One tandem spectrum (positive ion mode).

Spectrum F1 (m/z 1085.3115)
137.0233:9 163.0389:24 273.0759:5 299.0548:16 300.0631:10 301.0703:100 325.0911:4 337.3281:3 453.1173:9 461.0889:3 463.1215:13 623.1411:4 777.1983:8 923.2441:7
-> [M+Na]+ of C49H58O26; a weak lead is COc1cc(C=CC(=O)OC2C(COC3OC(C)C(O)C(O)C3O)OC(Oc3c(-c4ccc(O)cc4)oc4cc(OC5OC(C)C(O)C(O)C5O)cc(O)c4c3=O)C(OC3OC(C)C(O)C(O)C3O)C2O)ccc1O or something close to it. This ion alone may not settle the call. It comes off at 269 s.
Peak formulas, by exact mass: 137.0233: C7H5O3+; 163.0389: C9H7O3+; 273.0759: C15H13O5+; 299.0548: C16H11O6+; 300.0631: C16H12O6+•; 301.0703: C16H13O6+; 777.1983: C37H38NaO17+

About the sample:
Organism: Hemigraphis
Mass spectrometer: Orbitrap Fusion
Study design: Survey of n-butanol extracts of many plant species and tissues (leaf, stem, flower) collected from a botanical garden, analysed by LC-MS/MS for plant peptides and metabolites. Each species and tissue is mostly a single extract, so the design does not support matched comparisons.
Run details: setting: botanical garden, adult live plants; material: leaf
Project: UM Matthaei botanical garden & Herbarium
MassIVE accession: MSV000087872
